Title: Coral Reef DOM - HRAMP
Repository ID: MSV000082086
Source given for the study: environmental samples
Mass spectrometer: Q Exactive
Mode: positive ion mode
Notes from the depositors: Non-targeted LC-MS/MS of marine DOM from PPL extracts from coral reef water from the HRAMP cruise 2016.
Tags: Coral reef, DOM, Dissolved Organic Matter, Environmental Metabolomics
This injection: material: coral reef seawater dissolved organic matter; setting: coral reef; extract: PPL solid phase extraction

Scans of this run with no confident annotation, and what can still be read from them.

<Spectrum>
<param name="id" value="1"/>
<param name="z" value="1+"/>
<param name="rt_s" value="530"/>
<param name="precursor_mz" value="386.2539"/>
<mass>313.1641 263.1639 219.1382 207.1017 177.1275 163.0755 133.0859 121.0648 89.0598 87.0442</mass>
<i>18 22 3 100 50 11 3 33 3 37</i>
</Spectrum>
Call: Fragments with one fitting formula: 121.0648 C8H9O+, 87.0442 C4H7O2+. No confident formula. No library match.

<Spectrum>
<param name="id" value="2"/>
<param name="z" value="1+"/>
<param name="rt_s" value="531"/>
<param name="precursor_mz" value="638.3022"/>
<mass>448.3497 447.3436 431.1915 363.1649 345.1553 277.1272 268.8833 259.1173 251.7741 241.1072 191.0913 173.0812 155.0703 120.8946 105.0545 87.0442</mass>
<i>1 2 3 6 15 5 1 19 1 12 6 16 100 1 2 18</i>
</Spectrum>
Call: Fragments with one fitting formula: 155.0703 C8H11O3+, 87.0442 C4H7O2+. No confident formula. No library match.

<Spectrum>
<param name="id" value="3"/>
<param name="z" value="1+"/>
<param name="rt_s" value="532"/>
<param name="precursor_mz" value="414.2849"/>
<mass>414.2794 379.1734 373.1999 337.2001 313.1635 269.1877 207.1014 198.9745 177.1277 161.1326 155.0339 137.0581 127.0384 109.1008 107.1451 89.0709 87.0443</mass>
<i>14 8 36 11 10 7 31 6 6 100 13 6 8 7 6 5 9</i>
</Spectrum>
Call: Fragments with one fitting formula: 161.1326 C12H17+, 155.0339 C7H7O4+, 109.1008 C8H13+, 89.0709 C3H9N2O+, 87.0443 C4H7O2+. No confident formula. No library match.

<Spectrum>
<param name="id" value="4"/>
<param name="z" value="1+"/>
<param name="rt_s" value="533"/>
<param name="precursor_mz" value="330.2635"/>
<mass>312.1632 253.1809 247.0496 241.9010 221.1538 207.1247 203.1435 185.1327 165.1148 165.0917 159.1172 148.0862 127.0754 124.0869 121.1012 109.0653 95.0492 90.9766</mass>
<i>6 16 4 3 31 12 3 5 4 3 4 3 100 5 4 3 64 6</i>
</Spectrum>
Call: Fragments with one fitting formula: 127.0754 C7H11O2+, 124.0869 C6H10N3+, 95.0492 C6H7O+. No confident formula. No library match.

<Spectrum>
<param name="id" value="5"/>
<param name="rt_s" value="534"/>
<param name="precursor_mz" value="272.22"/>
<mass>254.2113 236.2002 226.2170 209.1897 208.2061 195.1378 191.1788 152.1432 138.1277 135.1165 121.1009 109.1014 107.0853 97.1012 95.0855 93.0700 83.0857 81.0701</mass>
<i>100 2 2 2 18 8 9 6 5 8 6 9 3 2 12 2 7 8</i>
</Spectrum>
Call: Fragments with one fitting formula: 152.1432 C10H18N+, 95.0855 C7H11+. No confident formula. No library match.

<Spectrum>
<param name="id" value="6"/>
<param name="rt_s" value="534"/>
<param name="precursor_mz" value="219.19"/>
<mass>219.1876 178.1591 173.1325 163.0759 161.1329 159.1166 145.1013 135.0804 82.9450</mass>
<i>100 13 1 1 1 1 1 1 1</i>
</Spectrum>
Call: No confident formula. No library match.

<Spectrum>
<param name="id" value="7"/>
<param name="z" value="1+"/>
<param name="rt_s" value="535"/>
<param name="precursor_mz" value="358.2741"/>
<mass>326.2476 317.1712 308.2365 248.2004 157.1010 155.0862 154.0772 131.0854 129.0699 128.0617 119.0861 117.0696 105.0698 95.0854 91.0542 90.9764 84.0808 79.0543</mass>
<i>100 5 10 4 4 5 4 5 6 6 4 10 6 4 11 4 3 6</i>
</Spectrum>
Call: Fragments with one fitting formula: 155.0862 C12H11+, 129.0699 C10H9+, 117.0696 C9H9+, 105.0698 C8H9+, 91.0542 C7H7+, 79.0543 C6H7+. No confident formula. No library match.

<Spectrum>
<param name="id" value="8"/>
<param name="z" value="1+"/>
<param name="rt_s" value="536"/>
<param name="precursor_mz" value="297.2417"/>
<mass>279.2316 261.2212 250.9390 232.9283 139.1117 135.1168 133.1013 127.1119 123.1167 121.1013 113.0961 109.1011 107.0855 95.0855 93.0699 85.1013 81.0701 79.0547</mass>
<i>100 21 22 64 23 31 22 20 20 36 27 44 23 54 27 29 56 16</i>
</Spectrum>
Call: Fragments with one fitting formula: 139.1117 C9H15O+, 135.1168 C10H15+, 127.1119 C8H15O+, 123.1167 C9H15+, 121.1013 C9H13+, 113.0961 C7H13O+, 109.1011 C8H13+, 107.0855 C8H11+, 95.0855 C7H11+, 93.0699 C7H9+, 85.1013 C6H13+, 81.0701 C6H9+, 79.0547 C6H7+. No confident formula. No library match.

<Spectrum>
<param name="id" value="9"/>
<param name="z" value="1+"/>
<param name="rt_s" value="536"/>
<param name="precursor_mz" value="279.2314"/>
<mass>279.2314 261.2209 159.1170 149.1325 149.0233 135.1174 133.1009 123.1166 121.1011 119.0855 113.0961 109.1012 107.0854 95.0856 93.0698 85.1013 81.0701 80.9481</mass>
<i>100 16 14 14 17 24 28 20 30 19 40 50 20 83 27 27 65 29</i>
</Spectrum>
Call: Fragments with one fitting formula: 149.1325 C11H17+, 135.1174 C10H15+, 133.1009 C10H13+, 123.1166 C9H15+, 121.1011 C9H13+, 119.0855 C9H11+, 113.0961 C7H13O+, 109.1012 C8H13+, 107.0854 C8H11+, 95.0856 C7H11+, 93.0698 C7H9+, 85.1013 C6H13+, 81.0701 C6H9+. No confident formula. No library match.

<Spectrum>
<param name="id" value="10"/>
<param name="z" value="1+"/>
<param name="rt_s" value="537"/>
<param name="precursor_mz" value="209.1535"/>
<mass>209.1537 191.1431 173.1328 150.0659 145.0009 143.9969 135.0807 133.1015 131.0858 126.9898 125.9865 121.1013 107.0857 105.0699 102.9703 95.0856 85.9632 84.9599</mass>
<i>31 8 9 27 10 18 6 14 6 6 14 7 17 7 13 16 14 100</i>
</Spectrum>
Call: Fragments with one fitting formula: 135.0807 C9H11O+, 133.1015 C10H13+, 121.1013 C9H13+, 107.0857 C8H11+, 105.0699 C8H9+, 95.0856 C7H11+. No confident formula. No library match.

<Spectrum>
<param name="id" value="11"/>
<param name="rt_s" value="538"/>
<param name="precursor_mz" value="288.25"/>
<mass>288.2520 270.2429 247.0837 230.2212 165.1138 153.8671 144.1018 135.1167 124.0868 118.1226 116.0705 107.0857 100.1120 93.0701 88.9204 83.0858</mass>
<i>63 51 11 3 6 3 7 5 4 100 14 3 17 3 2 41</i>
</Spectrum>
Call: Fragments with one fitting formula: 83.0858 C6H11+. No confident formula. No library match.

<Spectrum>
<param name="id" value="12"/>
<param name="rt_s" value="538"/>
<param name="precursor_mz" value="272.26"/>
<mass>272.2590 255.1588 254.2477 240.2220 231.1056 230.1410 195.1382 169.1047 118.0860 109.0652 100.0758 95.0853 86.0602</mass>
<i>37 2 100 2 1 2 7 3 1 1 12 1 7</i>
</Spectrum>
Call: Fragments with one fitting formula: 100.0758 C5H10NO+, 86.0602 C4H8NO+. No confident formula. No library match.

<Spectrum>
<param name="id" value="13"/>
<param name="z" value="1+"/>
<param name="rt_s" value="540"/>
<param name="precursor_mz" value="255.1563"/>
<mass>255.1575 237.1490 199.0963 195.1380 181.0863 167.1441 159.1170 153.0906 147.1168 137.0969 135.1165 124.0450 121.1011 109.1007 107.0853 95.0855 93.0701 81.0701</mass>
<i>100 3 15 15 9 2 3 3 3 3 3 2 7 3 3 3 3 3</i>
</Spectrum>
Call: No confident formula. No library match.

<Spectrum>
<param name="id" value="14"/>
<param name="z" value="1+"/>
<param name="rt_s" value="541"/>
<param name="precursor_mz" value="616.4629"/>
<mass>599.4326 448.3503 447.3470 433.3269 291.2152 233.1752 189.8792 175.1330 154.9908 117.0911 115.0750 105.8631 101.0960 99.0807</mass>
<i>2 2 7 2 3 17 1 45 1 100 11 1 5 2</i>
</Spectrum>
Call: Fragments with one fitting formula: 117.0911 C6H13O2+, 101.0960 C6H13O+. No confident formula. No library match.

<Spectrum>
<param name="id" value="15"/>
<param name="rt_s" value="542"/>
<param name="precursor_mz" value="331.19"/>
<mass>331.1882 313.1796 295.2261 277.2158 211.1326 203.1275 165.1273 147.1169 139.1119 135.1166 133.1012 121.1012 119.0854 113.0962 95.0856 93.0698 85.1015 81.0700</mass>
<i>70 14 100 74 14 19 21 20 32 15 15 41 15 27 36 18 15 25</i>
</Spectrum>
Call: Fragments with one fitting formula: 165.1273 C11H17O+, 147.1169 C11H15+, 139.1119 C9H15O+, 135.1166 C10H15+, 133.1012 C10H13+, 121.1012 C9H13+, 119.0854 C9H11+, 113.0962 C7H13O+, 95.0856 C7H11+, 93.0698 C7H9+, 85.1015 C6H13+, 81.0700 C6H9+. No confident formula. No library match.

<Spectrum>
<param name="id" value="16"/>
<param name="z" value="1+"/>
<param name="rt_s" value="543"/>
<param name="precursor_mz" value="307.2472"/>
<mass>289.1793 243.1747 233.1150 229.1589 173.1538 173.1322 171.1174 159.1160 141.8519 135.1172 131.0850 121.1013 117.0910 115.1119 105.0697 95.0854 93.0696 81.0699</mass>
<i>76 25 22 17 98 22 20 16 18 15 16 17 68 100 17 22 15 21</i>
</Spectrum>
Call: Fragments with one fitting formula: 173.1538 C10H21O2+, 135.1172 C10H15+, 121.1013 C9H13+, 117.0910 C6H13O2+, 115.1119 C7H15O+, 105.0697 C8H9+, 95.0854 C7H11+, 93.0696 C7H9+, 81.0699 C6H9+. No confident formula. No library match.

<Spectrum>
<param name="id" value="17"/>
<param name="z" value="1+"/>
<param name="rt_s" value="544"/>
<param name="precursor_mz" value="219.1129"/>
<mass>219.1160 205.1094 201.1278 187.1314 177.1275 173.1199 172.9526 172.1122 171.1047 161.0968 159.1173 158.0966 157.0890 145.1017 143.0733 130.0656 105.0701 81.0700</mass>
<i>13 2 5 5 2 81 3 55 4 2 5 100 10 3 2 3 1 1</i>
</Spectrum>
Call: Fragments with one fitting formula: 172.1122 C12H14N+, 158.0966 C11H12N+. No confident formula. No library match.

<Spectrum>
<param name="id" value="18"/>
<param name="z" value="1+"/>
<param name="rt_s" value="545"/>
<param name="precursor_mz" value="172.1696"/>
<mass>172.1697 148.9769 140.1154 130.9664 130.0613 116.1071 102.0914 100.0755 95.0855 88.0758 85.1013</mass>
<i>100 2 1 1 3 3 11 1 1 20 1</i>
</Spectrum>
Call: Fragments with one fitting formula: 116.1071 C6H14NO+, 102.0914 C5H12NO+, 100.0755 C5H10NO+, 88.0758 C4H10NO+. No confident formula. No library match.

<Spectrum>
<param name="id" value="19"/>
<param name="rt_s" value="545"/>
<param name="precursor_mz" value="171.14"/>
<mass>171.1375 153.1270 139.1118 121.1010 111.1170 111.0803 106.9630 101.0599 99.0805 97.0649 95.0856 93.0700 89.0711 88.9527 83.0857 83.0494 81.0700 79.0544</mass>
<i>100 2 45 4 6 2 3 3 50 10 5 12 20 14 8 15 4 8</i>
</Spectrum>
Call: Fragments with one fitting formula: 139.1118 C9H15O+, 111.1170 C8H15+, 101.0599 C5H9O2+, 99.0805 C6H11O+, 97.0649 C6H9O+, 95.0856 C7H11+, 83.0857 C6H11+, 83.0494 C5H7O+, 81.0700 C6H9+. No confident formula. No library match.

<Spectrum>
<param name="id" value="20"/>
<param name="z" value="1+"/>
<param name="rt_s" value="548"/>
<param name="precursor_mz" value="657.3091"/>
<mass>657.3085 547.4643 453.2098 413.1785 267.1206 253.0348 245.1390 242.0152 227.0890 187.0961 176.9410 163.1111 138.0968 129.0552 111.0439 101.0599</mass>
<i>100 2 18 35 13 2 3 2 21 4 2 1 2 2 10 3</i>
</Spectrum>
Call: Fragments with one fitting formula: 129.0552 C6H9O3+, 111.0439 C6H7O2+, 101.0599 C5H9O2+. No confident formula. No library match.

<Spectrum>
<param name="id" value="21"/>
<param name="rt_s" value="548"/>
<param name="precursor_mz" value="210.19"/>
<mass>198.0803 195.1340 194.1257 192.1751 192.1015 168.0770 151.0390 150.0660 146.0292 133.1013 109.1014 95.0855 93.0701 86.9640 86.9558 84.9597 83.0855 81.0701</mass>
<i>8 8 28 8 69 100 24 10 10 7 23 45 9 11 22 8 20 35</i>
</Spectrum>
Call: No confident formula. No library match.

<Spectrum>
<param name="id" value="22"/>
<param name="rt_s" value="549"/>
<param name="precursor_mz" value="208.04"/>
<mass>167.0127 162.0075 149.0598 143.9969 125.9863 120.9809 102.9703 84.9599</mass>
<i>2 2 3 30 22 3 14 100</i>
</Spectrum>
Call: Reads as calcium adduct ion (CaC7H10N3O2+). Confidence 0.80.

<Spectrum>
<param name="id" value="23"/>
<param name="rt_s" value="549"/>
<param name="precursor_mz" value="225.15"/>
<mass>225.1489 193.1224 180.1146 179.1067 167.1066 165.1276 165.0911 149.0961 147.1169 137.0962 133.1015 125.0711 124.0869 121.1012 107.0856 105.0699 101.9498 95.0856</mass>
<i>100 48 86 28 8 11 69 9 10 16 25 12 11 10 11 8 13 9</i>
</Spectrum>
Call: Fragments with one fitting formula: 165.1276 C11H17O+, 149.0961 C10H13O+, 147.1169 C11H15+, 137.0962 C9H13O+, 133.1015 C10H13+, 121.1012 C9H13+, 107.0856 C8H11+, 105.0699 C8H9+, 95.0856 C7H11+. No confident formula. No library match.

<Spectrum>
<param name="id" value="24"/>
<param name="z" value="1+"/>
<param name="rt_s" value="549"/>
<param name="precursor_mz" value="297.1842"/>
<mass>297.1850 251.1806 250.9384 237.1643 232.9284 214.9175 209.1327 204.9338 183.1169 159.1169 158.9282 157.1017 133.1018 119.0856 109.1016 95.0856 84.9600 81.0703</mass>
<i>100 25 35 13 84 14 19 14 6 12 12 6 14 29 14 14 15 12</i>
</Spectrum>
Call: Fragments with one fitting formula: 159.1169 C12H15+, 157.1017 C12H13+, 133.1018 C10H13+, 119.0856 C9H11+, 109.1016 C8H13+, 95.0856 C7H11+, 81.0703 C6H9+. No confident formula. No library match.

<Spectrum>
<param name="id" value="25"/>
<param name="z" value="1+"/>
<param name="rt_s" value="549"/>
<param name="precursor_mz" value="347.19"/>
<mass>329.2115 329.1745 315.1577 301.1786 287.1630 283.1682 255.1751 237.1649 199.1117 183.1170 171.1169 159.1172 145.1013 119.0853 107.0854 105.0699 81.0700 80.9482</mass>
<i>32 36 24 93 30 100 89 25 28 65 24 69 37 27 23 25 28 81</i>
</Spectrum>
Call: Reads as calcium adduct ion (CaC16H34NO2Cl+). Confidence 0.51.
